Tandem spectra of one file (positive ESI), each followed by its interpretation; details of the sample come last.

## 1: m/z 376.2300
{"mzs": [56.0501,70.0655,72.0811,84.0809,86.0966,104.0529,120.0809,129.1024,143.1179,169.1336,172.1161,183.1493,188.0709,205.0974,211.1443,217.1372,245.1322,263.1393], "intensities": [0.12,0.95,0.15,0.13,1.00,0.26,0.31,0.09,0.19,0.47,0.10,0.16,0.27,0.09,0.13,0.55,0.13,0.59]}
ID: Small ions: 120.0809 C8H10N+, 86.0966 C5H12N+, 84.0809 C5H10N+, 72.0811 C4H10N+, 70.0655 C4H8N+, 56.0501 C3H6N+. Commonly read as 120.0809 (phenylalanine immonium), 86.0966 (leucine or isoleucine immonium), 70.0655 (proline immonium), though other structures fit. RT 2.5 min.

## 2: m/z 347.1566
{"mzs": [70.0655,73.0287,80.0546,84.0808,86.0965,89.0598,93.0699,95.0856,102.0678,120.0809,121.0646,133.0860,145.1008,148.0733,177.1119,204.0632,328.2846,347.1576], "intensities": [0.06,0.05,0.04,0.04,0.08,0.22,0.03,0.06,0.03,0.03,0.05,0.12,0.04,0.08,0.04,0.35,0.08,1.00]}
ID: Small ions: 145.1008 C11H13+, 95.0856 C7H11+, 93.0699 C7H9+, 89.0598 C4H9O2+, 86.0965 C5H12N+, 84.0808 C5H10N+, 73.0287 C3H5O2+, 70.0655 C4H8N+. Commonly read as 89.0598 (polyethylene glycol unit), 86.0965 (leucine or isoleucine immonium), 70.0655 (proline immonium), though other structures fit. RT 2.6 min.

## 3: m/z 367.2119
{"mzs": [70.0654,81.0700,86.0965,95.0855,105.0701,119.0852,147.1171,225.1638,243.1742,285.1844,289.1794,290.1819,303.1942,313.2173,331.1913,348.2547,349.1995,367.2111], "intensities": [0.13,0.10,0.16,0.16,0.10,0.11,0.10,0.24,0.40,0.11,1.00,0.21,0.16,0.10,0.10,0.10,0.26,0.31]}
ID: Losses from the precursor: CH2O2 + H2O to 303.1942. Small ions: 147.1171 C11H15+, 119.0852 C9H11+, 105.0701 C8H9+, 95.0855 C7H11+, 86.0965 C5H12N+, 81.0700 C6H9+, 70.0654 C4H8N+. Commonly read as 86.0965 (leucine or isoleucine immonium), though other structures fit. Tentative formulas, best first: C21H27N4O2+ 0.17. RT 2.7 min.

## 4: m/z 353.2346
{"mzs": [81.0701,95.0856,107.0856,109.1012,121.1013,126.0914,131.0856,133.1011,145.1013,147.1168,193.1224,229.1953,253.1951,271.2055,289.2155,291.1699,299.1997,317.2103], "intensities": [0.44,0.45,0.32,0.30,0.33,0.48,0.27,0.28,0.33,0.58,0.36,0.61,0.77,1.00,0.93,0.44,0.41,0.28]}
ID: Tentative formulas, best first: C21H29N4O+ 0.52. If right, neutral C21H28N4O, [M+H]+. Under C21H29N4O+: fragments: 271.2055 C19H27O+, 253.1951 C19H25+, 229.1953 C17H25+, 147.1168 C11H15+, 126.0914 C7H12NO+, 95.0856 C7H11+. RT 2.7 min.

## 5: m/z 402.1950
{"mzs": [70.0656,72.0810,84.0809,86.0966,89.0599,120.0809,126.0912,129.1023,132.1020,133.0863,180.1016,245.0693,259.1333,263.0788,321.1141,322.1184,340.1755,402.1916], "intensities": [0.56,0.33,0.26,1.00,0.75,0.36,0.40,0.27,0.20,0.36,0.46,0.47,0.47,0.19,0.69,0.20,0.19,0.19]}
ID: Small ions: 120.0809 C8H10N+, 89.0599 C4H9O2+, 86.0966 C5H12N+, 84.0809 C5H10N+, 72.0810 C4H10N+, 70.0656 C4H8N+. Commonly read as 120.0809 (phenylalanine immonium), 89.0599 (polyethylene glycol unit), 86.0966 (leucine or isoleucine immonium), though other structures fit. RT 2.7 min.

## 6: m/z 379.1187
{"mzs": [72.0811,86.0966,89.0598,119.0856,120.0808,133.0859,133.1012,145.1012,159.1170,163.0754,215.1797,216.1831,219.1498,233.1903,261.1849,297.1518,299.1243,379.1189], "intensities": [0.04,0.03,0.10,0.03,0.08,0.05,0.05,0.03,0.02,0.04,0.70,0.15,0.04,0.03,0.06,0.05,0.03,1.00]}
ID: Small ions: 133.1012 C10H13+, 120.0808 C8H10N+, 89.0598 C4H9O2+, 72.0811 C4H10N+. RT 2.7 min.

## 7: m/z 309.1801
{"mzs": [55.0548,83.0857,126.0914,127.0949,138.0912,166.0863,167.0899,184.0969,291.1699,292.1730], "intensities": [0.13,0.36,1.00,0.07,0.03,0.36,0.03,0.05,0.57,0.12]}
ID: Losses from the precursor: H2O to 291.1699. Best ion formula, uncertain: C19H26NaO2+. This ion alone may not settle the call. Some main peaks are unassigned, so the spectrum may be mixed. RT 2.8 min.

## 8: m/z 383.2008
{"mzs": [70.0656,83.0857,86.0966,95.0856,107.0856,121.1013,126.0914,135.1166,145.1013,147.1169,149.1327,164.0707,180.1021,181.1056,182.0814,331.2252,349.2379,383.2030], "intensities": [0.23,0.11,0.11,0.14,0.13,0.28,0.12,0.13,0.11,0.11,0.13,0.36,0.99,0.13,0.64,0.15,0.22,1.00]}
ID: Best ion formula, uncertain: C16H27N6O5+. The call may need more than this one scan. RT 2.8 min.

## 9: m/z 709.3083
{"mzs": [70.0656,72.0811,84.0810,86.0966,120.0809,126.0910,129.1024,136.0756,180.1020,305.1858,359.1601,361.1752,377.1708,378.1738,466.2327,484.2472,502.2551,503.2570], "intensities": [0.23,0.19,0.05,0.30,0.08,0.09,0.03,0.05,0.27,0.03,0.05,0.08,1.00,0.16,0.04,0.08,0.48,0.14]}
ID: Small ions: 120.0809 C8H10N+, 86.0966 C5H12N+, 84.0810 C5H10N+, 72.0811 C4H10N+, 70.0656 C4H8N+. Commonly read as 86.0966 (leucine or isoleucine immonium), 70.0656 (proline immonium), though other structures fit. RT 2.8 min.

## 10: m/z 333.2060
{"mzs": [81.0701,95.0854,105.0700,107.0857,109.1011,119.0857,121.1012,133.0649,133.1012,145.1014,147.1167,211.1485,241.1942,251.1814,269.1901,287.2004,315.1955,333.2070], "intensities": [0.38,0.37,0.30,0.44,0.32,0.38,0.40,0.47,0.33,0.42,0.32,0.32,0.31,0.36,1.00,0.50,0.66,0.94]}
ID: Losses from the precursor: H2O to 315.1955, CH2O2 to 287.2004, CH2O2 + H2O to 269.1901. Small ions: 147.1167 C11H15+, 145.1014 C11H13+, 133.1012 C10H13+, 121.1012 C9H13+, 119.0857 C9H11+, 107.0857 C8H11+, 95.0854 C7H11+, 81.0701 C6H9+. RT 2.8 min.

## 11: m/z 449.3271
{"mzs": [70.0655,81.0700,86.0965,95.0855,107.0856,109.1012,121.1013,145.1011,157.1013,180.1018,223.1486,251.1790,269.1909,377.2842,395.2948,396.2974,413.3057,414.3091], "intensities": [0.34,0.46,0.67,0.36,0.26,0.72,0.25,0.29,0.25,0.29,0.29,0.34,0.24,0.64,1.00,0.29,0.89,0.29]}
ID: Losses from the precursor: 2 H2O to 413.3057, 3 H2O to 395.2948. Small ions: 145.1011 C11H13+, 121.1013 C9H13+, 109.1012 C8H13+, 107.0856 C8H11+, 95.0855 C7H11+, 86.0965 C5H12N+, 81.0700 C6H9+, 70.0655 C4H8N+. Commonly read as 86.0965 (leucine or isoleucine immonium), 70.0655 (proline immonium), though other structures fit. RT 2.9 min.

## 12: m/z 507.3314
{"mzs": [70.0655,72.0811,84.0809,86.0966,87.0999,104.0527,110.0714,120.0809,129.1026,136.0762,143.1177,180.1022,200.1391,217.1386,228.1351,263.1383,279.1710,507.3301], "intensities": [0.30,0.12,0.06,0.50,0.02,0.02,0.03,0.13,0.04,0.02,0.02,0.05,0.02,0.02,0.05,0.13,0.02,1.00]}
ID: Small ions: 120.0809 C8H10N+, 86.0966 C5H12N+, 84.0809 C5H10N+, 72.0811 C4H10N+, 70.0655 C4H8N+. Commonly read as 120.0809 (phenylalanine immonium), 86.0966 (leucine or isoleucine immonium), 70.0655 (proline immonium), though other structures fit. RT 2.9 min.

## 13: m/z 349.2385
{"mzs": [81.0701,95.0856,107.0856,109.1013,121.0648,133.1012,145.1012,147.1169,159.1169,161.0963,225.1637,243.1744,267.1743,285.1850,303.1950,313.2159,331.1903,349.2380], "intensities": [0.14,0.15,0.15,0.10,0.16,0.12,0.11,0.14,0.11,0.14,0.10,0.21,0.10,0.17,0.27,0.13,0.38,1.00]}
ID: Losses from the precursor: 2 H2O to 313.2159, C2H6O to 303.1950. Fragments: 303.1950 C19H27O3+, 285.1850 C19H25O2+, 243.1744 C17H23O+, 121.0648 C8H9O+. Ion formula C21H33O4+; adduct and structure open. RT 3.0 min.

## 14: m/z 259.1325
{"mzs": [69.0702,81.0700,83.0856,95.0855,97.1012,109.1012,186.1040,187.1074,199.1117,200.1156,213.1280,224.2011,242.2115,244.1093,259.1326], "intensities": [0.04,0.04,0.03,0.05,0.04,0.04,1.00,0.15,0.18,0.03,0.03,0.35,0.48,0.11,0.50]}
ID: Losses from the precursor: C2H4O2 to 199.1117. Fragment formulas: 199.1117 C14H15O+, 109.1012 C8H13+, 95.0855 C7H11+, 81.0700 C6H9+. Ion C16H19O3+, likely [M+H]+ of C16H18O3; structure open. RT 3.0 min.

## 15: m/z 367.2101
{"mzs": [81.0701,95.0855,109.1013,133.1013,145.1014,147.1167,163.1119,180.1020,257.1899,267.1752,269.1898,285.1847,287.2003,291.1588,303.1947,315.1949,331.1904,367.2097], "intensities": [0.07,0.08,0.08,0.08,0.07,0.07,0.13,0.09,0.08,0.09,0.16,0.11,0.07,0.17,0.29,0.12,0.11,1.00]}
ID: Losses from the precursor: 2 H2O to 331.1904, CH2O2 + H2O to 303.1947. Best ion formula, uncertain: C20H31O6+. A better scan would help confirm this. RT 3.1 min.

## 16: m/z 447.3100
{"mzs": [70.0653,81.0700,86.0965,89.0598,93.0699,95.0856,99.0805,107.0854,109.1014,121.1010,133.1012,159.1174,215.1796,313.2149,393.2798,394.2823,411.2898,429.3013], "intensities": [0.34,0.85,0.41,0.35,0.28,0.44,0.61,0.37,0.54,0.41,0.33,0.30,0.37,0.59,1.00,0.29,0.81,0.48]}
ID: Losses from the precursor: H2O to 429.3013, 2 H2O to 411.2898, 3 H2O to 393.2798. Small ions: 121.1010 C9H13+, 109.1014 C8H13+, 107.0854 C8H11+, 95.0856 C7H11+, 89.0598 C4H9O2+, 86.0965 C5H12N+, 81.0700 C6H9+, 70.0653 C4H8N+. Commonly read as 89.0598 (polyethylene glycol unit), 86.0965 (leucine or isoleucine immonium), 70.0653 (proline immonium), though other structures fit. RT 3.1 min.

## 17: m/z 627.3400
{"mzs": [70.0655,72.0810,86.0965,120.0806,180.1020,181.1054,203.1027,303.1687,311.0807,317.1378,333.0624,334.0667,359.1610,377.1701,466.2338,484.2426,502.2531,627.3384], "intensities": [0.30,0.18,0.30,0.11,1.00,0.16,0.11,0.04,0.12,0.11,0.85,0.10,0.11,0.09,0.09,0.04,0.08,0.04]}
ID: Assigned ions: 180.1020 C10H14NO2+, 86.0965 C5H12N+, 70.0655 C4H8N+. Best ion formula, uncertain: C33H47N4O8+. Likely class: Tetrapyrroles and derivatives. RT 3.1 min.

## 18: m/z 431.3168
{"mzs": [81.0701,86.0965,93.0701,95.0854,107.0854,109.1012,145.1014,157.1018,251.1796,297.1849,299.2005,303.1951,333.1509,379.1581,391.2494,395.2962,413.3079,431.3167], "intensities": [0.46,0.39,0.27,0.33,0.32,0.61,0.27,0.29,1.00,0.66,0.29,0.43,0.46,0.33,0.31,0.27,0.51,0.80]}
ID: Losses from the precursor: H2O to 413.3079, 2 H2O to 395.2962. Small ions: 157.1018 C12H13+, 145.1014 C11H13+, 109.1012 C8H13+, 107.0854 C8H11+, 95.0854 C7H11+, 93.0701 C7H9+, 86.0965 C5H12N+, 81.0701 C6H9+. Commonly read as 86.0965 (leucine or isoleucine immonium), though other structures fit. RT 3.1 min.

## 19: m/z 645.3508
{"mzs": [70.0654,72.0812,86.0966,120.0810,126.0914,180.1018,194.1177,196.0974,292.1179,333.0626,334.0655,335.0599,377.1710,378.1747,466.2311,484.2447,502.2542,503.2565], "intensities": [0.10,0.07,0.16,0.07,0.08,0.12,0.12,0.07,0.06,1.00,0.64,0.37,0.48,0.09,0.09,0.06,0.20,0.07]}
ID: Best ion formula, uncertain: C33H49N4O9+. This ion alone may not settle the call. RT 3.1 min.

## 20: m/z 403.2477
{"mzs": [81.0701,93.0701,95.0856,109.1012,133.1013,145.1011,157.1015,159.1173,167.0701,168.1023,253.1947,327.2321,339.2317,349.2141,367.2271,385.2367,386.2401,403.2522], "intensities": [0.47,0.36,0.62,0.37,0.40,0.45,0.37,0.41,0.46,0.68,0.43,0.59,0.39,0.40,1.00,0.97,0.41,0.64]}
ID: Losses from the precursor: H2O to 385.2367, 2 H2O to 367.2271, CH2O2 + H2O to 339.2317. Small ions: 159.1173 C12H15+, 157.1015 C12H13+, 145.1011 C11H13+, 133.1013 C10H13+, 109.1012 C8H13+, 95.0856 C7H11+, 93.0701 C7H9+, 81.0701 C6H9+. RT 3.3 min.

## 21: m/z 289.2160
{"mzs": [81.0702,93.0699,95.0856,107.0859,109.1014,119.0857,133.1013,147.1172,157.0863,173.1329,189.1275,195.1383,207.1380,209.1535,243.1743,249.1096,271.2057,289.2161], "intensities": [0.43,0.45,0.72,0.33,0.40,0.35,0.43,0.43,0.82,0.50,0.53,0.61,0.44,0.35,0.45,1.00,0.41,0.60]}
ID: Losses from the precursor: H2O to 271.2057, C2H6O to 243.1743. Fragment formulas: 195.1383 C12H19O2+, 95.0856 C7H11+. Ion formula C19H29O2+; adduct and structure open. RT 3.3 min.

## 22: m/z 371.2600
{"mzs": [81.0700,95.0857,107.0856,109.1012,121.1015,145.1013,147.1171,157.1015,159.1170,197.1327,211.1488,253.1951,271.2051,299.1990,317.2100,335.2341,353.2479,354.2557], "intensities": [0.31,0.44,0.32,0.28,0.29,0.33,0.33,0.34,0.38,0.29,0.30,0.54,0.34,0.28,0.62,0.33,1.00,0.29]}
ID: Losses from the precursor: H2O to 353.2479. Fragments: 353.2479 C24H33O2+, 317.2100 C20H29O3+, 253.1951 C19H25+, 159.1170 C12H15+, 157.1015 C12H13+, 95.0857 C7H11+. Best ion formula, uncertain: C24H35O3+. Likely class: Steroids and steroid derivatives. RT 3.4 min.

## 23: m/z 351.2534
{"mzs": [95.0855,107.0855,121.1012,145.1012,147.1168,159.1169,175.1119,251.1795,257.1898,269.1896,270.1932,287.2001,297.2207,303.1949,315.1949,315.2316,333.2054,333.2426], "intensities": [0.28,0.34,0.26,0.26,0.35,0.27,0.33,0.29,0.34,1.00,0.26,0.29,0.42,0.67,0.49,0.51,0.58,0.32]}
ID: Losses from the precursor: H2O to 333.2426, 2 H2O to 315.2316, 3 H2O to 297.2207. Fragment formulas: 315.2316 C21H31O2+, 303.1949 C19H27O3+, 297.2207 C21H29O+, 269.1896 C19H25O+, 147.1168 C11H15+, 107.0855 C8H11+. Best ion formula, uncertain: C21H35O4+. RT 3.4 min.
Possible structures for C21H34O4 [M+H]+ (probability): 3alpha,20alpha,21-Trihydroxy-5beta-pregnane-11-one, CC12CC(=O)C3C(CCC4CC(O)CCC43C)C1CCC2C(O)CO: 0.13 | Pregnanetriolone, CC(O)C1(O)CCC2C3CCC4CC(O)CCC4(C)C3C(=O)CC21C: 0.06 | something else: 0.81

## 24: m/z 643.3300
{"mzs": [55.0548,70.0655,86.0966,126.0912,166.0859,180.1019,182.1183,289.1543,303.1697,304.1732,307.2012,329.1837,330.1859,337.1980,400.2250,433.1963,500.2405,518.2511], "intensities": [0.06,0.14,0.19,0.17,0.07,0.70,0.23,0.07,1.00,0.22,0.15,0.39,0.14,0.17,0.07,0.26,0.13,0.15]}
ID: Ion C33H47N4O9+, likely [M+H]+ of C33H46N4O9; structure open. A better scan would help confirm this. RT 3.5 min.

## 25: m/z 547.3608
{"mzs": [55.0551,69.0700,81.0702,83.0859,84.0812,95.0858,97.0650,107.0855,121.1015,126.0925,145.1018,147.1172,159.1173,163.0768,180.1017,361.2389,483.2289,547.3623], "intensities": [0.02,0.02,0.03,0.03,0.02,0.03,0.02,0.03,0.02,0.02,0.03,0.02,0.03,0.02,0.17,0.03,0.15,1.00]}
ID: Small ions: 159.1173 C12H15+, 145.1018 C11H13+, 126.0925 C7H12NO+, 121.1015 C9H13+, 107.0855 C8H11+, 95.0858 C7H11+, 83.0859 C6H11+, 81.0702 C6H9+. RT 3.6 min.

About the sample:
Sample origin: Rattus norvegicus
Mass spectrometer: Q Exactive
Material: feces
Title: ONR RatStudy
